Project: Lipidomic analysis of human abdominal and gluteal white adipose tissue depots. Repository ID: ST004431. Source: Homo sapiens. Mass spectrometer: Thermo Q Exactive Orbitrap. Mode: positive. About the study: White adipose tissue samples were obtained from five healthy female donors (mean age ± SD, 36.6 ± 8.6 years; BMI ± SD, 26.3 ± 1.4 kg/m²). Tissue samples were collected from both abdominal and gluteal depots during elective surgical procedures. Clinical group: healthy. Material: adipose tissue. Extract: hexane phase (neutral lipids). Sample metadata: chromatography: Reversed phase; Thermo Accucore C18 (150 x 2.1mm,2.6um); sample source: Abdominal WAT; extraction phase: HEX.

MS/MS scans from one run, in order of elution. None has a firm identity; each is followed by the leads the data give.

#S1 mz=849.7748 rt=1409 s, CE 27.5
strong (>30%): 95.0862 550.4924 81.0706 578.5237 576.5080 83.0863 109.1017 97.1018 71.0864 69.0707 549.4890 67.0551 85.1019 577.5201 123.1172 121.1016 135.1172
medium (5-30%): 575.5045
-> Tentative composition C53H102NO6+.

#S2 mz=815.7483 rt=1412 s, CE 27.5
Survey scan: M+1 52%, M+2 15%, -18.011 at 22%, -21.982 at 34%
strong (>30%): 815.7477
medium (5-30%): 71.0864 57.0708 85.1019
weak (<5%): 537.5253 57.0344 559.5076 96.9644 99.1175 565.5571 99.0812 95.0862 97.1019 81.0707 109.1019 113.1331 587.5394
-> Tentative composition C51H100NaO5+.
Peaks: 57.0344 = C3H5O+; 57.0708 = C4H9+; 71.0864 = C5H11+; 81.0707 = C6H9+; 85.1019 = C6H13+; 95.0862 = C7H11+; 97.1019 = C7H13+; 99.0812 = C6H11O+; 99.1175 = C7H15+; 109.1019 = C8H13+; 113.1331 = C8H17+; 537.5253 = C35H69O3+; 559.5076 = C35H68NaO3+; 565.5571 = C37H73O3+; 587.5394 = C37H72NaO3+; 815.7477 = C51H100NaO5+ (precursor)

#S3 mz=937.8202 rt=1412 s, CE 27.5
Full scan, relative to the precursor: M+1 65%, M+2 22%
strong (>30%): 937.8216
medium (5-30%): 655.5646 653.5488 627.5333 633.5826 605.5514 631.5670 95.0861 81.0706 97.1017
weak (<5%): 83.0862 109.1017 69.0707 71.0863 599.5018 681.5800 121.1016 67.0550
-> C59H110NaO6+; most likely C59H110O6 as [M+Na]+. No structure assigned. Class: Glycerolipids.
Peaks: 67.0550 = C5H7+; 69.0707 = C5H9+; 71.0863 = C5H11+; 81.0706 = C6H9+; 83.0862 = C6H11+; 95.0861 = C7H11+; 97.1017 = C7H13+; 109.1017 = C8H13+; 627.5333 = C39H72NaO4+; 655.5646 = C41H76NaO4+; 937.8216 = C59H110NaO6+ (precursor)

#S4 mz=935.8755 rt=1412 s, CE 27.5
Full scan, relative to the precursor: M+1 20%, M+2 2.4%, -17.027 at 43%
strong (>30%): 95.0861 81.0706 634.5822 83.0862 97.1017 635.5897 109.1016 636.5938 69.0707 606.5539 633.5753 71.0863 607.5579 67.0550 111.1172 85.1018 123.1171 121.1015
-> Tentative composition C58H115N2O6+. This ion alone may not settle the call.
Peaks: 67.0550 = C5H7+; 69.0707 = C5H9+; 71.0863 = C5H11+; 81.0706 = C6H9+; 83.0862 = C6H11+; 85.1018 = C6H13+; 95.0861 = C7H11+; 97.1017 = C7H13+; 109.1016 = C8H13+; 111.1172 = C8H15+; 634.5822 = C40H76NO4+; 636.5938 = C40H78NO4+

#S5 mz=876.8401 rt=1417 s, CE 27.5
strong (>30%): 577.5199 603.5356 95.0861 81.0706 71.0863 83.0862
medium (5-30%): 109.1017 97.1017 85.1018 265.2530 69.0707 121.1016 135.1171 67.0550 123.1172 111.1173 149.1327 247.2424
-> C56H110NO5+; most likely C56H106O5 as [M+NH4]+. No structure assigned. Class: Glycerolipids. The spectrum may be mixed.
Peaks: 67.0550 = C5H7+; 69.0707 = C5H9+; 71.0863 = C5H11+; 81.0706 = C6H9+; 83.0862 = C6H11+; 85.1018 = C6H13+; 95.0861 = C7H11+; 97.1017 = C7H13+; 109.1017 = C8H13+; 111.1173 = C8H15+; 247.2424 = C18H31+; 265.2530 = C18H33O+; 577.5199 = C37H69O4+

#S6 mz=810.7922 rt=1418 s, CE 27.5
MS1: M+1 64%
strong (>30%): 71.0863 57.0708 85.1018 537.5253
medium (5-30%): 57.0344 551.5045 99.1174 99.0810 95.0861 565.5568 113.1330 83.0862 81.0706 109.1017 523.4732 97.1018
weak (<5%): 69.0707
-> C51H104NO5+; most likely C51H100O5 as [M+NH4]+. No structure assigned. Class: Glycerolipids.
Peaks: 57.0344 = C3H5O+; 57.0708 = C4H9+; 69.0707 = C5H9+; 71.0863 = C5H11+; 81.0706 = C6H9+; 83.0862 = C6H11+; 85.1018 = C6H13+; 95.0861 = C7H11+; 97.1018 = C7H13+; 99.0810 = C6H11O+; 99.1174 = C7H15+; 109.1017 = C8H13+; 113.1330 = C8H17+; 537.5253 = C35H69O3+; 565.5568 = C37H73O3+

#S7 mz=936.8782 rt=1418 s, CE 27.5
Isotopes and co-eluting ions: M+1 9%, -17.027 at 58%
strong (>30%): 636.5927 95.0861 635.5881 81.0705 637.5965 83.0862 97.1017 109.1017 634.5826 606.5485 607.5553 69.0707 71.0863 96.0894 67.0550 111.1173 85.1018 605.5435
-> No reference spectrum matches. No formula scored well. Low-mass fragments fit 111.1173 C8H15+, 109.1017 C8H13+, 97.1017 C7H13+, 95.0861 C7H11+, 85.1018 C6H13+, 83.0862 C6H11+, 81.0705 C6H9+, 71.0863 C5H11+, 69.0707 C5H9+, 67.0550 C5H7+.

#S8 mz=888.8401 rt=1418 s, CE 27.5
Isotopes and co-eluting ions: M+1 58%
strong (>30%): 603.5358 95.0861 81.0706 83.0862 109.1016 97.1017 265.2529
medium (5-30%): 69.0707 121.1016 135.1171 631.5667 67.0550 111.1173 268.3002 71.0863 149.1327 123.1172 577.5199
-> Tentative composition C57H110NO5+.
Peaks: 67.0550 = C5H7+; 69.0707 = C5H9+; 71.0863 = C5H11+; 81.0706 = C6H9+; 83.0862 = C6H11+; 95.0861 = C7H11+; 97.1017 = C7H13+; 109.1016 = C8H13+; 111.1173 = C8H15+; 577.5199 = C37H69O4+; 603.5358 = C39H71O4+

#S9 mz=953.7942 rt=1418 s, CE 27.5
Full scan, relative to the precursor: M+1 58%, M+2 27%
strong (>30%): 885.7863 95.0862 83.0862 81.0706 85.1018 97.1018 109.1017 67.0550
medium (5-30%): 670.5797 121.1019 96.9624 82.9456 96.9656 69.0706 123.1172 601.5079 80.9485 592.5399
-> Ion formula C59H110KO6+; adduct and structure open. This ion alone may not settle the call.
Peaks: 67.0550 = C5H7+; 69.0706 = C5H9+; 81.0706 = C6H9+; 83.0862 = C6H11+; 85.1018 = C6H13+; 95.0862 = C7H11+; 97.1018 = C7H13+; 109.1017 = C8H13+

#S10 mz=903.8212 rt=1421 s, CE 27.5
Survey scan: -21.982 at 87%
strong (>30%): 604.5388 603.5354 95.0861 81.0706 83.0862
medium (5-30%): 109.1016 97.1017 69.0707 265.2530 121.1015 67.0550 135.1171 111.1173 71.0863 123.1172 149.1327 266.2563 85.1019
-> Ion formula C57H108NO6+; adduct and structure open. What was isolated is the M+1 isotope of that ion.

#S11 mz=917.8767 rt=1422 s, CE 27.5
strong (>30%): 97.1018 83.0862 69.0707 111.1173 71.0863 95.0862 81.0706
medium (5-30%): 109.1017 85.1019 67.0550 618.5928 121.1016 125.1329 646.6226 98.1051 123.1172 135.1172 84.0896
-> Tentative composition C59H114NO5+.

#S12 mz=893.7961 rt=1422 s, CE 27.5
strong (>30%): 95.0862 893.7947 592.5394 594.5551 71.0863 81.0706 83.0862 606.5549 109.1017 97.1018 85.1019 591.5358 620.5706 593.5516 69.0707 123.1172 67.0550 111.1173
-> Tentative composition C57H106NaO5+. The spectrum may be mixed.
Peaks: 67.0550 = C5H7+; 69.0707 = C5H9+; 71.0863 = C5H11+; 81.0706 = C6H9+; 83.0862 = C6H11+; 85.1019 = C6H13+; 95.0862 = C7H11+; 97.1018 = C7H13+; 109.1017 = C8H13+; 111.1173 = C8H15+; 893.7947 = C57H106NaO5+ (precursor)

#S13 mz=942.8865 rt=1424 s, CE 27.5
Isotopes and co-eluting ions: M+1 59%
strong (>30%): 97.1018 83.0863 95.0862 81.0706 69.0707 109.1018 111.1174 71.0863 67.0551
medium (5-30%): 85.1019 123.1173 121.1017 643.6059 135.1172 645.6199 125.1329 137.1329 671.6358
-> Tentative composition C61H116NO5+.
Peaks: 67.0551 = C5H7+; 69.0707 = C5H9+; 71.0863 = C5H11+; 81.0706 = C6H9+; 83.0863 = C6H11+; 85.1019 = C6H13+; 95.0862 = C7H11+; 97.1018 = C7H13+; 109.1018 = C8H13+; 111.1174 = C8H15+; 125.1329 = C9H17+; 643.6059 = C43H79O3+; 645.6199 = C43H81O3+; 671.6358 = C45H83O3+

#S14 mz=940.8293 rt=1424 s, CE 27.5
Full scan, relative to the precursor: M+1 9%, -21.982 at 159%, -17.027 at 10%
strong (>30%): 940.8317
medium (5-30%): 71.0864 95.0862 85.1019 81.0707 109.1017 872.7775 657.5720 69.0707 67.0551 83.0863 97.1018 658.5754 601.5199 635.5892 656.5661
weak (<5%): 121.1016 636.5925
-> Tentative composition C58H111NNaO6+. This ion alone may not settle the call.
Peaks: 67.0551 = C5H7+; 69.0707 = C5H9+; 71.0864 = C5H11+; 81.0707 = C6H9+; 83.0863 = C6H11+; 85.1019 = C6H13+; 95.0862 = C7H11+; 97.1018 = C7H13+; 109.1017 = C8H13+; 636.5925 = C38H79NNaO4+; 658.5754 = C40H77NNaO4+; 940.8317 = C58H111NNaO6+ (precursor)

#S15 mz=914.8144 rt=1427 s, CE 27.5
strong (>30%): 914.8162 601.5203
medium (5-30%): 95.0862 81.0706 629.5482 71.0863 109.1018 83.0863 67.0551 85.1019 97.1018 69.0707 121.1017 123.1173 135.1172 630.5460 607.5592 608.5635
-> Tentative composition C56H109NNaO6+. This ion alone may not settle the call. The spectrum may be mixed.
Peaks: 67.0551 = C5H7+; 69.0707 = C5H9+; 71.0863 = C5H11+; 81.0706 = C6H9+; 83.0863 = C6H11+; 85.1019 = C6H13+; 95.0862 = C7H11+; 97.1018 = C7H13+; 109.1018 = C8H13+; 601.5203 = C37H70NaO4+; 630.5460 = C38H73NNaO4+; 914.8162 = C56H109NNaO6+ (precursor)

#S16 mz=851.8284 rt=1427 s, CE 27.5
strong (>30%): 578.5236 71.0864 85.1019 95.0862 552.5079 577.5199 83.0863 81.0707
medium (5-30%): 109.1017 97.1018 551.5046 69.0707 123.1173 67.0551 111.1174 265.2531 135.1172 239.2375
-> Tentative composition C54H108NO5+. What was isolated is the M+1 isotope of that ion. The spectrum may be mixed.

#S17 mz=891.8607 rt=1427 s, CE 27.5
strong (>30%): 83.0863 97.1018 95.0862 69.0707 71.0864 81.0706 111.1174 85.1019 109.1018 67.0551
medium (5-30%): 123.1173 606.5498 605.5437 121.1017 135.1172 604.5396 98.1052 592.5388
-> Tentative composition C57H112NO5+. What was isolated is the M+1 isotope of that ion.

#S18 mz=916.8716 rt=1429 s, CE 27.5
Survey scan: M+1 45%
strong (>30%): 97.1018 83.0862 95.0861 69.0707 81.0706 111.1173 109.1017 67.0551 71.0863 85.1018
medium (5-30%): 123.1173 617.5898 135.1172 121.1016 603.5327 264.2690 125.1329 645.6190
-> Tentative composition C59H114NO5+.
Peaks: 67.0551 = C5H7+; 69.0707 = C5H9+; 71.0863 = C5H11+; 81.0706 = C6H9+; 83.0862 = C6H11+; 85.1018 = C6H13+; 95.0861 = C7H11+; 97.1018 = C7H13+; 109.1017 = C8H13+; 111.1173 = C8H15+; 125.1329 = C9H17+; 264.2690 = C18H34N+; 617.5898 = C41H77O3+; 645.6190 = C43H81O3+

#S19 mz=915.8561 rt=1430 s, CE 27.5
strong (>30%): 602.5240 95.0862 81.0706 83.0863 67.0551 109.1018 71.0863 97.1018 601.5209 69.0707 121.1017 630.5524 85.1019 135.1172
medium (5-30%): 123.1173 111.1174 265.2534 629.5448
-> Tentative composition C59H112NO5+. What was isolated is the M+1 isotope of that ion.

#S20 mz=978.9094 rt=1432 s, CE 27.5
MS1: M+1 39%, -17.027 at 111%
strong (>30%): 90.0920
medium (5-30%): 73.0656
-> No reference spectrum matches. No formula scored well. Low-mass fragments fit 90.0920 C4H12NO+, 73.0656 C4H9O+.

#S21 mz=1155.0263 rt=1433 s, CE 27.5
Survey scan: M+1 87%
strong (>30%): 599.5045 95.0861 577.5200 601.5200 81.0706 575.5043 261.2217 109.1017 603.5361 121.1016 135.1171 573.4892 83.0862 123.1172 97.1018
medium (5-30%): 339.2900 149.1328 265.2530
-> Ion formula C73H136NO8+; adduct and structure open.
Peaks: 81.0706 = C6H9+; 83.0862 = C6H11+; 95.0861 = C7H11+; 97.1018 = C7H13+; 109.1017 = C8H13+; 261.2217 = C18H29O+; 265.2530 = C18H33O+; 339.2900 = C21H39O3+

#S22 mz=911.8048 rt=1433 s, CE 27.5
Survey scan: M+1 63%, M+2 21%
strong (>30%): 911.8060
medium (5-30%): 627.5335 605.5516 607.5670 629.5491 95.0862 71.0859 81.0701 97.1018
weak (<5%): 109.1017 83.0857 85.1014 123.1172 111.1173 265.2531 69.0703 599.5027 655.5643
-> C57H108NaO6+; most likely C57H108O6 as [M+Na]+. No structure assigned. Class: Glycerolipids.
Peaks: 69.0703 = C5H9+; 71.0859 = C5H11+; 81.0701 = C6H9+; 83.0857 = C6H11+; 85.1014 = C6H13+; 95.0862 = C7H11+; 97.1018 = C7H13+; 109.1017 = C8H13+; 111.1173 = C8H15+; 265.2531 = C18H33O+; 599.5027 = C37H68NaO4+; 627.5335 = C39H72NaO4+; 629.5491 = C39H74NaO4+; 911.8060 = C57H108NaO6+ (precursor)

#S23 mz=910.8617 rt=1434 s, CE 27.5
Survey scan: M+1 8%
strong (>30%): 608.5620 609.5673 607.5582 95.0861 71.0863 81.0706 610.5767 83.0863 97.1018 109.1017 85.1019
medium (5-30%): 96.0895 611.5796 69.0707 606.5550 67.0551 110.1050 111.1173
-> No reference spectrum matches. No formula scored well. Low-mass fragments fit 111.1173 C8H15+, 109.1017 C8H13+, 97.1018 C7H13+, 95.0861 C7H11+, 85.1019 C6H13+, 83.0863 C6H11+, 81.0706 C6H9+, 71.0863 C5H11+, 69.0707 C5H9+, 67.0551 C5H7+.

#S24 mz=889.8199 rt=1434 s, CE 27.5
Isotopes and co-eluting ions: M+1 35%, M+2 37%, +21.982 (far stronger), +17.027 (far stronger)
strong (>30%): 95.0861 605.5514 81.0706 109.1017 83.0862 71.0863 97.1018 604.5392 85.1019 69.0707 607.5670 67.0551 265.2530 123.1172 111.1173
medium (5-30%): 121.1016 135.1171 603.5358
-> Tentative composition C57H109O6+.
Peaks: 67.0551 = C5H7+; 69.0707 = C5H9+; 71.0863 = C5H11+; 81.0706 = C6H9+; 83.0862 = C6H11+; 85.1019 = C6H13+; 95.0861 = C7H11+; 97.1018 = C7H13+; 109.1017 = C8H13+; 111.1173 = C8H15+; 265.2530 = C18H33O+; 603.5358 = C39H71O4+; 605.5514 = C39H73O4+; 607.5670 = C39H75O4+

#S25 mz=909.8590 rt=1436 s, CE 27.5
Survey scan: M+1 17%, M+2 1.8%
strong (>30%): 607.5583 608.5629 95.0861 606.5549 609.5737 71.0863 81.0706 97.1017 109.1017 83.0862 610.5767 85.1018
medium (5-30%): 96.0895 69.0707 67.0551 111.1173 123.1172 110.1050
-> Tentative composition C56H113N2O6+. This ion alone may not settle the call.
Peaks: 67.0551 = C5H7+; 69.0707 = C5H9+; 71.0863 = C5H11+; 81.0706 = C6H9+; 83.0862 = C6H11+; 85.1018 = C6H13+; 95.0861 = C7H11+; 97.1017 = C7H13+; 109.1017 = C8H13+; 111.1173 = C8H15+; 608.5629 = C38H74NO4+
